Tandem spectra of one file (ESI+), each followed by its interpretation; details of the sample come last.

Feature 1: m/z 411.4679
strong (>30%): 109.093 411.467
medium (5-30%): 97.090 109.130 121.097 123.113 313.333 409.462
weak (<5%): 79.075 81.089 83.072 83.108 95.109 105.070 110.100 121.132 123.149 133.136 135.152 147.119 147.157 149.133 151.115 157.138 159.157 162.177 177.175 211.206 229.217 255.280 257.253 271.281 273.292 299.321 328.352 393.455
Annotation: Fragments with one fitting formula: 149.133 C11H17+, 105.070 C8H9+. tR 528 s.

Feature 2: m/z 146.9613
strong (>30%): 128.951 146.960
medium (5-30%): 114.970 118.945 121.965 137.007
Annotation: Likely inorganic or metal-containing ion. Estimated probability 0.80. tR 641 s.

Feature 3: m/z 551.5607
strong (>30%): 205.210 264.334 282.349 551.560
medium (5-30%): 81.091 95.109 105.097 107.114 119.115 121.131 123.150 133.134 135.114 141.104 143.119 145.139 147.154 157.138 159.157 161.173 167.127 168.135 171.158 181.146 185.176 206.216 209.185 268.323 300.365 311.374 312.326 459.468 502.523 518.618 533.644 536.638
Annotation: Fragments with one fitting formula: 143.119 C7H15N2O+, 133.134 C6H17N2O+. tR 514 s.

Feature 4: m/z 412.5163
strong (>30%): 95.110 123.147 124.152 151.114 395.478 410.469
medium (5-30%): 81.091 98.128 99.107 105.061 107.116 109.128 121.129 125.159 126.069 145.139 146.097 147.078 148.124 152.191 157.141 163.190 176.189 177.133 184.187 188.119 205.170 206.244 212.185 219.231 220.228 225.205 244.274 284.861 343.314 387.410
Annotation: Fragments with one fitting formula: 146.097 C10H12N+. tR 508 s.

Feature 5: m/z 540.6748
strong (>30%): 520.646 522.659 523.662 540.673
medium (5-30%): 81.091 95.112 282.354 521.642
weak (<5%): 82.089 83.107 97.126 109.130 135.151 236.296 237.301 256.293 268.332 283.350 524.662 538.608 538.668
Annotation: Likely inorganic or metal-containing ion. Estimated probability 0.80. tR 545 s.

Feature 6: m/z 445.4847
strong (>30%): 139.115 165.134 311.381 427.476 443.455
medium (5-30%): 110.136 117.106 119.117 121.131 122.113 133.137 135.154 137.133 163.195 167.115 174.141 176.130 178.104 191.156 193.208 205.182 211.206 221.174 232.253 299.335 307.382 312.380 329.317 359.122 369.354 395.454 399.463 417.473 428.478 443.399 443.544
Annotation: Losses from the precursor: H2O to 427.476. Fragments with one fitting formula: 137.133 C10H17+, 119.117 C5H15N2O+. tR 476 s.

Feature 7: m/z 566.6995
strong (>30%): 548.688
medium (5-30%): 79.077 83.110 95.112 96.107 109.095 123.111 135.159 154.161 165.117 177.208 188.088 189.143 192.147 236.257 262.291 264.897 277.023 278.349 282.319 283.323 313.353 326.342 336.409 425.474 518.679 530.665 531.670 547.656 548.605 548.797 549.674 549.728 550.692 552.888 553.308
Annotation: Losses from the precursor: NH3 to 549.674, H2O to 548.688. tR 579 s.

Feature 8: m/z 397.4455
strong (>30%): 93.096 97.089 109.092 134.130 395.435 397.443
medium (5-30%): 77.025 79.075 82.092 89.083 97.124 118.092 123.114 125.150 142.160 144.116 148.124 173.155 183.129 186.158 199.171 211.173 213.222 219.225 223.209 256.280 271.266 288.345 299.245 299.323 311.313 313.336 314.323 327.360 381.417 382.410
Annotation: Fragments with one fitting formula: 142.160 C9H20N+. tR 508 s.

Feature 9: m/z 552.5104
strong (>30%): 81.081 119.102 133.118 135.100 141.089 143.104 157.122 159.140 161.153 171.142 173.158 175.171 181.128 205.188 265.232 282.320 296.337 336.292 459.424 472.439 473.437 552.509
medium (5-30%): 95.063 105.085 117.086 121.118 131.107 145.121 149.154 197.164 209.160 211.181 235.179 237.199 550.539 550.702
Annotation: Fragments with one fitting formula: 161.153 C9H21O2+, 131.107 C7H15O2+. tR 604 s.

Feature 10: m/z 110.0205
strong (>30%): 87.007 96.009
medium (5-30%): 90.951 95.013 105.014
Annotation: Probably not a sample metabolite as such: magnesium adduct ion, MgC2H4N3O+. This scan alone may not settle the call. Estimated probability 0.90. tR 677 s.

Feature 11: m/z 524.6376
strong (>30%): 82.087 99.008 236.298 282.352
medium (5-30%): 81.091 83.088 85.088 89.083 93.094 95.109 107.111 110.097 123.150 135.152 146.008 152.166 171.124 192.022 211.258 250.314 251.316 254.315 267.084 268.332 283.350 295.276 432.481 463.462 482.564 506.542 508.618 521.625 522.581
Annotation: Fragments with one fitting formula: 110.097 C7H12N+, 99.008 C4H3O3+. tR 515 s.

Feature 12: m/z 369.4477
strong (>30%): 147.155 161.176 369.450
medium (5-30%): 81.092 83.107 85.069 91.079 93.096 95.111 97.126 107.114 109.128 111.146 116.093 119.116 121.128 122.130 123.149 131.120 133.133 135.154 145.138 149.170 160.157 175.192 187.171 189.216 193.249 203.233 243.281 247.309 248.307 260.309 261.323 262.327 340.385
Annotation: Fragments with one fitting formula: 161.176 C7H21N4+, 133.133 C6H17N2O+. tR 547 s.

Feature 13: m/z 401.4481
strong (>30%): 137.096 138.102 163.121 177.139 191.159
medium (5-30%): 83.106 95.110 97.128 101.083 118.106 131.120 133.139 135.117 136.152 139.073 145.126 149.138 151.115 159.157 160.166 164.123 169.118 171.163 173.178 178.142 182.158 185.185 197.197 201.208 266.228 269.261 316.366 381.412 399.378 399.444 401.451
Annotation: Fragments with one fitting formula: 135.117 C10H15+. tR 476 s.

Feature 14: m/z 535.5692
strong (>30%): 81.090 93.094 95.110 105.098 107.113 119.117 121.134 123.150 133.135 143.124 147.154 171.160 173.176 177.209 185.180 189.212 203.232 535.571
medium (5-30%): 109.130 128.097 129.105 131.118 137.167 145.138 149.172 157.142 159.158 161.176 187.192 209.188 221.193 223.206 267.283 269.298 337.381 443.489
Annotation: Fragments with one fitting formula: 173.176 C8H21N4+, 161.176 C7H21N4+, 119.117 C5H15N2O+. tR 561 s.

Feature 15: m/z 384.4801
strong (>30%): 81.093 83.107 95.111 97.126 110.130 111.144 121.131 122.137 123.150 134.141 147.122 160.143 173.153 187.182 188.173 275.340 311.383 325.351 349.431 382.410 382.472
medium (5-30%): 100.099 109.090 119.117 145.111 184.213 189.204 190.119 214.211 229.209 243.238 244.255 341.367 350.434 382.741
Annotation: Fragments with one fitting formula: 160.143 C7H18N3O+, 119.117 C5H15N2O+. tR 495 s.

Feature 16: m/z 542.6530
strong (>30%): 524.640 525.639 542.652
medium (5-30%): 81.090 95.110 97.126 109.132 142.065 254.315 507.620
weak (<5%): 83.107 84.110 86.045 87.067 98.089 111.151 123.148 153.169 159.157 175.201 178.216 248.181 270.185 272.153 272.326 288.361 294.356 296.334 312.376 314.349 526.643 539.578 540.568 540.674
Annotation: Losses from the precursor: H2O to 524.640. Fragments with one fitting formula: 142.065 C10H8N+. tR 483 s.

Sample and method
Source: Homo sapiens
Mass spectrometer: maXis
Material: feces (swab extract)
Extract: 90% ethanol
Method: RP C18 LC-MS/MS positive, maXis qTOF
Project: AMG 500 antibiotics 09222016
